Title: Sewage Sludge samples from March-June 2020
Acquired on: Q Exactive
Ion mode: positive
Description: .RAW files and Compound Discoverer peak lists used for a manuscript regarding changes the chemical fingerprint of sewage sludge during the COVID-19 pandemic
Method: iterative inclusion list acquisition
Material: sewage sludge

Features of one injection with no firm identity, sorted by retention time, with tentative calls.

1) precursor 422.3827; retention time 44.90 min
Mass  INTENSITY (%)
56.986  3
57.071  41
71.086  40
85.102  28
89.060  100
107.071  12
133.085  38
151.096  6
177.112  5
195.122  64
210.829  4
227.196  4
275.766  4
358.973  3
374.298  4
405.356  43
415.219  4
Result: [M+NH4]+ of C23H48O5; probably 2-[2-[2-(2-pentadecoxyethoxy)ethoxy]ethoxy]ethanol, CCCCCCCCCCCCCCCOCCOCCOCCOCCO or a near isomer. Likely class: Organooxygen compounds. Confidence 0.71.
Ranked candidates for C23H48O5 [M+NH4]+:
0.71 2-[2-[2-(2-pentadecoxyethoxy)ethoxy]ethoxy]ethanol, CCCCCCCCCCCCCCCOCCOCCOCCOCCO
0.29 none of these
Assigned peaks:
195.122: C8H19O5+
107.071: C4H11O3+
85.102: C6H13+
71.086: C5H11+
57.071: C4H9+

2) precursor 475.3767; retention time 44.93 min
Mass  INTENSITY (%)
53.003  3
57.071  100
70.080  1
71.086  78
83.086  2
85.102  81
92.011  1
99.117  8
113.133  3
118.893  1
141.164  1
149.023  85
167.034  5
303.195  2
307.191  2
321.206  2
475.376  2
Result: C30H51O4+; most likely C30H50O4 as [M+H]+. No structure assigned. Likely class: Benzene and substituted derivatives. Confidence 0.88.
Ranked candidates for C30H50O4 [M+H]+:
0.15 bis(9-methyldecyl) benzene-1,2-dicarboxylate, CC(C)CCCCCCCCOC(=O)c1ccccc1C(=O)OCCCCCCCCC(C)C
0.07 Diundecyl phthalate, CCCCCCCCCCCOC(=O)c1ccccc1C(=O)OCCCCCCCCCCC
0.05 bis(3,7,7-trimethyloctyl) benzene-1,2-dicarboxylate, CC(CCCC(C)(C)C)CCOC(=O)c1ccccc1C(=O)OCCC(C)CCCC(C)(C)C
0.73 none of these
Assigned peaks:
475.376: precursor
167.034: C8H7O4+
149.023: C8H5O3+
99.117: C7H15+
85.102: C6H13+
71.086: C5H11+
57.071: C4H9+

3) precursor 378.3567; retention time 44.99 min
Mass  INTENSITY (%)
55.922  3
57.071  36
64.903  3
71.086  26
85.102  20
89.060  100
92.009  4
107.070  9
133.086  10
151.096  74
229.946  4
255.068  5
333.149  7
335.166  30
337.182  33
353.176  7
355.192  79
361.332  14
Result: Tentatively 2-[2-(2-pentadecoxyethoxy)ethoxy]ethanol, CCCCCCCCCCCCCCCOCCOCCOCCO or a related isomer (C21H44O4, [M+NH4]+). Confidence 0.55.
Ranked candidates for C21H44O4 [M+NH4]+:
0.55 2-[2-(2-pentadecoxyethoxy)ethoxy]ethanol, CCCCCCCCCCCCCCCOCCOCCOCCO
0.45 none of these
Assigned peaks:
361.332: C21H45O4+ (loss of NH3)
151.096: C6H15O4+
107.070: C4H11O3+
85.102: C6H13+
71.086: C5H11+
57.071: C4H9+

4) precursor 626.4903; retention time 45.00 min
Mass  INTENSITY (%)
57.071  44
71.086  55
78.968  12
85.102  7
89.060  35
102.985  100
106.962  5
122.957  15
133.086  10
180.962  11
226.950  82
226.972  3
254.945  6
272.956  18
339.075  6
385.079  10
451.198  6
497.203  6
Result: Composition C33H69O10+; not identified further. What was isolated is the M+1 isotope of that ion.

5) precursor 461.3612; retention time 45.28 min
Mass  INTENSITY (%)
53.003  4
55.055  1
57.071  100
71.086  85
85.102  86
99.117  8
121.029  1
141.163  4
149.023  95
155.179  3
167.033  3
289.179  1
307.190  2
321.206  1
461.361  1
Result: Tentatively CC(C)CCCCCCCCOC(=O)c1ccccc1C(=O)OCCCCCCCC(C)C or a related isomer (C29H48O4, [M+H]+). Confidence 0.51.
Ranked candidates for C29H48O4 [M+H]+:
0.16 CC(C)CCCCCCCCOC(=O)c1ccccc1C(=O)OCCCCCCCC(C)C
0.08 1-O-decyl 2-O-undecyl benzene-1,2-dicarboxylate, CCCCCCCCCCCOC(=O)c1ccccc1C(=O)OCCCCCCCCCC
0.05 CC(C)CCCCCCCCCCOC(=O)c1ccccc1C(=O)OCCCCCC(C)C
0.04 1-O-decyl 2-O-(9-methyldecyl) benzene-1,2-dicarboxylate, CCCCCCCCCCOC(=O)c1ccccc1C(=O)OCCCCCCCCC(C)C
0.03 2-O-(8-methylnonyl) 1-O-undecyl benzene-1,2-dicarboxylate, CCCCCCCCCCCOC(=O)c1ccccc1C(=O)OCCCCCCCC(C)C
0.64 none of these
Assigned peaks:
461.361: precursor
149.023: C8H5O3+
141.163: C10H21+
99.117: C7H15+
85.102: C6H13+
71.086: C5H11+
57.071: C4H9+

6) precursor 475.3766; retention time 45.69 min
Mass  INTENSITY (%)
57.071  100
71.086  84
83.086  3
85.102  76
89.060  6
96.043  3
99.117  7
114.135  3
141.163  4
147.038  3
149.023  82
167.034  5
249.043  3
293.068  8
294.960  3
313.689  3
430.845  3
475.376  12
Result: C30H51O4+; most likely C30H50O4 as [M+H]+. No structure assigned. Likely class: Benzene and substituted derivatives. Confidence 0.87.
Ranked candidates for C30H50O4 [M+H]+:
0.15 bis(9-methyldecyl) benzene-1,2-dicarboxylate, CC(C)CCCCCCCCOC(=O)c1ccccc1C(=O)OCCCCCCCCC(C)C
0.07 Diundecyl phthalate, CCCCCCCCCCCOC(=O)c1ccccc1C(=O)OCCCCCCCCCCC
0.05 bis(3,7,7-trimethyloctyl) benzene-1,2-dicarboxylate, CC(CCCC(C)(C)C)CCOC(=O)c1ccccc1C(=O)OCCC(C)CCCC(C)(C)C
0.73 none of these
Assigned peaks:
475.376: precursor
167.034: C8H7O4+
149.023: C8H5O3+
99.117: C7H15+
85.102: C6H13+
71.086: C5H11+
57.071: C4H9+

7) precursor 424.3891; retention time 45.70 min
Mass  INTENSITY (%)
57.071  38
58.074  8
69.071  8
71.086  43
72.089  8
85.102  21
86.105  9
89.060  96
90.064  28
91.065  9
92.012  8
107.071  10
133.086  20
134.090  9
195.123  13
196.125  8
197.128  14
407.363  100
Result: Best ion formula, uncertain: C25H50N3O2+. Confidence 0.76.
Assigned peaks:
407.363: C25H47N2O2+ (loss of NH3)
197.128: C10H17N2O2+
85.102: C6H13+
71.086: C5H11+
69.071: C5H9+
57.071: C4H9+

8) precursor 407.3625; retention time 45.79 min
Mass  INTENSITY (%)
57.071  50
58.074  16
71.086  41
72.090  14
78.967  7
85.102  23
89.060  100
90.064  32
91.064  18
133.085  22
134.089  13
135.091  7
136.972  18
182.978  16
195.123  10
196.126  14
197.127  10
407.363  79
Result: Low-mass fragments fit 89.060 C4H9O2+, 85.102 C6H13+. Often a marker: 89.060 (polyethylene glycol unit); isomers are possible. Formula: undetermined. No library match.

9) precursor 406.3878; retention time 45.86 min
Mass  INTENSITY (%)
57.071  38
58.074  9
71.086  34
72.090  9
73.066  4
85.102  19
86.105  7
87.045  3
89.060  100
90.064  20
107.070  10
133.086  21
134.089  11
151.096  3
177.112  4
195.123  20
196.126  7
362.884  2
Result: Tentatively 2-[2-(2-heptadecoxyethoxy)ethoxy]ethanol, CCCCCCCCCCCCCCCCCOCCOCCOCCO or a related isomer (C23H48O4, [M+NH4]+). Confidence 0.68.
Ranked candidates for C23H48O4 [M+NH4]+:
0.68 2-[2-(2-heptadecoxyethoxy)ethoxy]ethanol, CCCCCCCCCCCCCCCCCOCCOCCOCCO
0.32 none of these
Assigned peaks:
107.070: C4H11O3+
85.102: C6H13+
71.086: C5H11+
57.071: C4H9+

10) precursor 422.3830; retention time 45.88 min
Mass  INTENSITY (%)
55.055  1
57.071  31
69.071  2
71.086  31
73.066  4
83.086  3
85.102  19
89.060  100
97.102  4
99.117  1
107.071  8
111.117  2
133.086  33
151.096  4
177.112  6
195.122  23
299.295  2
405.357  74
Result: [M+NH4]+ of C23H48O5; probably 2-[2-[2-(2-pentadecoxyethoxy)ethoxy]ethoxy]ethanol, CCCCCCCCCCCCCCCOCCOCCOCCOCCO or a near isomer. Confidence 0.71.
Ranked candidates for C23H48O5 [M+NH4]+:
0.71 2-[2-[2-(2-pentadecoxyethoxy)ethoxy]ethoxy]ethanol, CCCCCCCCCCCCCCCOCCOCCOCCOCCO
0.29 none of these
Assigned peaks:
195.122: C8H19O5+
107.071: C4H11O3+
85.102: C6H13+
71.086: C5H11+
57.071: C4H9+

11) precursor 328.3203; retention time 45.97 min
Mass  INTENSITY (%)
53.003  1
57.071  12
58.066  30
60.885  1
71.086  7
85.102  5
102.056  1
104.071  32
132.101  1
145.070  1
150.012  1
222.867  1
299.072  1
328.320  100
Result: [M+H]+ of C20H41NO2; probably carboxymethyl-hexadecyl-dimethylazanium, CCCCCCCCCCCCCCCC[N+](C)(C)CC(=O)[O-] or a near isomer. Confidence 0.81.
Ranked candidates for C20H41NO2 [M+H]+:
0.81 carboxymethyl-hexadecyl-dimethylazanium, CCCCCCCCCCCCCCCC[N+](C)(C)CC(=O)[O-]
0.19 none of these
Assigned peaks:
328.320: precursor
104.071: C4H10NO2+
85.102: C6H13+
71.086: C5H11+
58.066: C3H8N+
57.071: C4H9+

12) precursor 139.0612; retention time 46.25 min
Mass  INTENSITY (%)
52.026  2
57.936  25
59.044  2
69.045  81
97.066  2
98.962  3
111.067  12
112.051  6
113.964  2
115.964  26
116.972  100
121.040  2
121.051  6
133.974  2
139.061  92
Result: Neutral losses: CO to 111.067. Low-mass fragments fit 121.051 C5H5N4+, 112.051 C4H6N3O+, 111.067 C4H7N4+. Formula: undetermined. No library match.

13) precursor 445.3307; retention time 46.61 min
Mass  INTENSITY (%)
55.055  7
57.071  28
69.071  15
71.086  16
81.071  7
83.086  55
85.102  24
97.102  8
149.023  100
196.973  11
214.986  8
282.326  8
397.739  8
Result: C28H45O4+; most likely C28H44O4 as [M+H]+. No structure assigned. Confidence 0.85.
Assigned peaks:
149.023: C8H5O3+
97.102: C7H13+
85.102: C6H13+
83.086: C6H11+
81.071: C6H9+
71.086: C5H11+
69.071: C5H9+
57.071: C4H9+
55.055: C4H7+

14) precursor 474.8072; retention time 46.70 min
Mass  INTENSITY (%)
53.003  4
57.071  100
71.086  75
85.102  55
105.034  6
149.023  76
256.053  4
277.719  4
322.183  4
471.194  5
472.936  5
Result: Low-mass fragments fit 149.023 C8H5O3+, 85.102 C6H13+. Often a marker: 149.023 (phthalate); isomers are possible. Formula: undetermined. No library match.

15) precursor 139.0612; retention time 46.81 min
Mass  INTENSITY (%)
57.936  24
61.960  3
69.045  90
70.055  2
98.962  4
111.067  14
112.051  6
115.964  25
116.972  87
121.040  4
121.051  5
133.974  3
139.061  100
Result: Neutral losses: CO to 111.067. Low-mass fragments fit 121.051 C5H5N4+, 112.051 C4H6N3O+, 111.067 C4H7N4+. Formula: undetermined. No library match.
